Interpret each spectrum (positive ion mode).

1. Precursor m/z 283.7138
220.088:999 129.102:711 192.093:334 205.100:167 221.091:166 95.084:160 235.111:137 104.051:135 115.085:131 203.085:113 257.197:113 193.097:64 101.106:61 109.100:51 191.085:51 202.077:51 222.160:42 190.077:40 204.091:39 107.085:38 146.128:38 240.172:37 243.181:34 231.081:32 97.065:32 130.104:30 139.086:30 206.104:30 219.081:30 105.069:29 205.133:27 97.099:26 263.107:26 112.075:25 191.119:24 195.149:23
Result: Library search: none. No formula scored well. RT = 365 s

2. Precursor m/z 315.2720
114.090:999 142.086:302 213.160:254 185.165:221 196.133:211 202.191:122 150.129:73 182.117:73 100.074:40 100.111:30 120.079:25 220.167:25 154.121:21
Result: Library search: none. Candidate ion formulas, none certain: C16H35N4O2+ (score 0.09, explains 75%). RT = 307 s

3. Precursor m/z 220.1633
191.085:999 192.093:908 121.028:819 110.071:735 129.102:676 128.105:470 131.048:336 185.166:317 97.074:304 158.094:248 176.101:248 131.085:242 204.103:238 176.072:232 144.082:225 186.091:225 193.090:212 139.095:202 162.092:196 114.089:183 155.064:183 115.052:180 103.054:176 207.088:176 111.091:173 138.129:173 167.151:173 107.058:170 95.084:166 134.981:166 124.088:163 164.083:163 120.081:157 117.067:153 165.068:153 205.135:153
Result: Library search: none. No formula scored well. Mass differences fit C3H9NO2 to 129.102. RT = 305 s

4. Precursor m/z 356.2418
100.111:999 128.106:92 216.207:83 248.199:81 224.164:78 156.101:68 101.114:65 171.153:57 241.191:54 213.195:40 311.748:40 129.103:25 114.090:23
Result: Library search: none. No formula scored well. Small ions: 100.111 C6H14N+. RT = 365 s

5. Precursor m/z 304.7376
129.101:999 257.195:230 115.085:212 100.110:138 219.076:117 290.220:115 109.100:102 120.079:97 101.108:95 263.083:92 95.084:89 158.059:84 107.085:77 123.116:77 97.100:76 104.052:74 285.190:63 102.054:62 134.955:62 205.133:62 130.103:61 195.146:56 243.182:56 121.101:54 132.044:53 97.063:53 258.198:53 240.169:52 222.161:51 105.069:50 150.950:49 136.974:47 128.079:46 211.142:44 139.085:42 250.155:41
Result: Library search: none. No formula scored well. Small ions: 101.108 C5H13N2+, 100.110 C6H14N+, 97.100 C7H13+. RT = 361 s

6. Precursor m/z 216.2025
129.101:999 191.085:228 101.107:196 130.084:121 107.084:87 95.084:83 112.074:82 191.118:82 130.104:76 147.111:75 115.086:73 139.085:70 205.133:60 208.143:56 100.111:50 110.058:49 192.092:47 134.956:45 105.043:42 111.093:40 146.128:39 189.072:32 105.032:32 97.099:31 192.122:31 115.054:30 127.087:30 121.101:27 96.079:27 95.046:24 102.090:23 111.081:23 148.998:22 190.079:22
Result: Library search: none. No formula scored well. RT = 396 s

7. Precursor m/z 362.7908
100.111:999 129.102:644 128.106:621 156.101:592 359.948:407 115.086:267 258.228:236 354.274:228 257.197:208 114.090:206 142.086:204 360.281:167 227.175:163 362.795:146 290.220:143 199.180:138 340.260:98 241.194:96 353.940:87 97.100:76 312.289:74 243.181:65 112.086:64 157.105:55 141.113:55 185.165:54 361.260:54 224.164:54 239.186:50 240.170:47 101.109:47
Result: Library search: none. No formula scored well. Small ions: 115.086 C5H11N2O+, 100.111 C6H14N+, 97.100 C7H13+. RT = 358 s

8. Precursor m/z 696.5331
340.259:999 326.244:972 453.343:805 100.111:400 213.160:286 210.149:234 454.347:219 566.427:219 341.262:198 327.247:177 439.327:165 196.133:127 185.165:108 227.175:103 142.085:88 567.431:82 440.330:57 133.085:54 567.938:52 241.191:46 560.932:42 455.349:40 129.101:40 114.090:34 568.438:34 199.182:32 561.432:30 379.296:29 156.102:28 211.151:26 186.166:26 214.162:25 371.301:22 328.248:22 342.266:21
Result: Fragments: 453.343 C24H45N4O4+, 439.327 C23H43N4O4+, 210.149 C12H20NO2+, 196.133 C11H18NO2+, 185.165 C10H21N2O+, 100.111 C6H14N+. Best ion formula, uncertain: C36H70N7O6+. (p = 0.78). RT = 376 s

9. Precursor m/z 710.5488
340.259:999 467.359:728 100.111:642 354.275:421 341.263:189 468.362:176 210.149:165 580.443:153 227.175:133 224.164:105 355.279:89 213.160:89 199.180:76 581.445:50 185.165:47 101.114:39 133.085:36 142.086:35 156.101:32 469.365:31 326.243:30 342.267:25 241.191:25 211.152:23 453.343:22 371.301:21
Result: Main product ions: 467.359 C25H47N4O4+, 227.175 C12H23N2O2+, 210.149 C12H20NO2+, 100.111 C6H14N+. Best ion formula, uncertain: C37H72N7O6+. (p = 0.54). RT = 386 s

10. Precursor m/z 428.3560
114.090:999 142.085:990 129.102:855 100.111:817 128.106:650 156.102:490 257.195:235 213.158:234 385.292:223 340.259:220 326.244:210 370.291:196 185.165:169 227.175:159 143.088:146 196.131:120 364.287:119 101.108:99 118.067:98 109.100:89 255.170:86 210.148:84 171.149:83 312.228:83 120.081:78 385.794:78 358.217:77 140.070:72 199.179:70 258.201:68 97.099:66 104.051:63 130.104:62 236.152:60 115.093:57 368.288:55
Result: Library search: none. Candidate ion formulas, none certain: C22H46N5O3+ (score 0.16, explains 86%). Small ions: 101.108 C5H13N2+, 100.111 C6H14N+, 97.099 C7H13+. RT = 350 s

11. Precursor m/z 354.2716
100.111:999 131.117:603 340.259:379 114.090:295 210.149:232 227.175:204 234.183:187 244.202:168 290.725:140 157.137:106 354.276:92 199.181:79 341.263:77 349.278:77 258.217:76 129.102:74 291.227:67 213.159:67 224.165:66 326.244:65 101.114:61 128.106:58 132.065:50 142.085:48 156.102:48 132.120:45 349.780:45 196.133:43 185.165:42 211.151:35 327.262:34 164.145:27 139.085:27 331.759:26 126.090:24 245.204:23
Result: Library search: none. Candidate ion formulas, none certain: C19H36N3O3+ (score 0.25, explains 85%). Small ions: 100.111 C6H14N+. RT = 390 s

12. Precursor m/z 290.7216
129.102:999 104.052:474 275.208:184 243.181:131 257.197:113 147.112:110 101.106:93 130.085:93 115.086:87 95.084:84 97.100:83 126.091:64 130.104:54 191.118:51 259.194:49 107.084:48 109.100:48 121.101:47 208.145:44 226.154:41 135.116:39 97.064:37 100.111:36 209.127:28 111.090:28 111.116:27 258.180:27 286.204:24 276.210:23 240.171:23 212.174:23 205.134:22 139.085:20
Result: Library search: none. No formula scored well. RT = 388 s

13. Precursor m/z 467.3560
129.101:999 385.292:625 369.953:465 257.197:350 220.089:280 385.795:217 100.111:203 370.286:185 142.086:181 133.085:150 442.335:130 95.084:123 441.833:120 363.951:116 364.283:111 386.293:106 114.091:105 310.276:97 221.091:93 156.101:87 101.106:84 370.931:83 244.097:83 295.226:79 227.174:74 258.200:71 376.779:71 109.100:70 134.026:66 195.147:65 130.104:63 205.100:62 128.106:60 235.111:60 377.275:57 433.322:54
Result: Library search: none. No formula scored well. Small ions: 101.106 C5H13N2+, 100.111 C6H14N+. RT = 332 s

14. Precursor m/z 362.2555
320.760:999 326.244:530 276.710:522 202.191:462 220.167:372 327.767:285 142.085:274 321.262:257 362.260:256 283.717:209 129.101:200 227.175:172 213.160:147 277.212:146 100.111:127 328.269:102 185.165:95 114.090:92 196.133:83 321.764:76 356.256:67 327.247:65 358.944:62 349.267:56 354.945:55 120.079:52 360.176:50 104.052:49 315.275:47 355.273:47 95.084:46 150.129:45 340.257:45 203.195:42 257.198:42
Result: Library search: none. No formula scored well. Mass differences fit H2S to 328.269. Small ions: 100.111 C6H14N+. RT = 311 s

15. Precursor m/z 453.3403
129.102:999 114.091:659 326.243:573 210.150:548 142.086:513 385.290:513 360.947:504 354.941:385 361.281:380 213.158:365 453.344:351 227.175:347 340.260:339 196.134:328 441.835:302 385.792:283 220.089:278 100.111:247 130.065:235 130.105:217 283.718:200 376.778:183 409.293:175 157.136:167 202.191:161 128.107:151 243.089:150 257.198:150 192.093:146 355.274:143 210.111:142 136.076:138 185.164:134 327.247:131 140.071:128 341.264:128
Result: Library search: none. No formula scored well. Small ions: 100.111 C6H14N+. RT = 314 s

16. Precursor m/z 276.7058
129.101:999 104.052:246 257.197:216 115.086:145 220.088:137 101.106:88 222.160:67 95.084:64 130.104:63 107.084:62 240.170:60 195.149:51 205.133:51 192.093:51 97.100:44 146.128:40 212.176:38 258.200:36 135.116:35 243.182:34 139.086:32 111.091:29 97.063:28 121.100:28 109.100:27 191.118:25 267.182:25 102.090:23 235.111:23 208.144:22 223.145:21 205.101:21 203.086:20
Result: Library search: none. No formula scored well. RT = 348 s

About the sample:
Organism or sample type: Photorhabdus or Xenorhabdus
MS platform: impact
Preparation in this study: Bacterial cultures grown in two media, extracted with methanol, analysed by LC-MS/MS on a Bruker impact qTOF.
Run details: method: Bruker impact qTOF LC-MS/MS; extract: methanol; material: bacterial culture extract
Project: PhotoXeno Thai screen
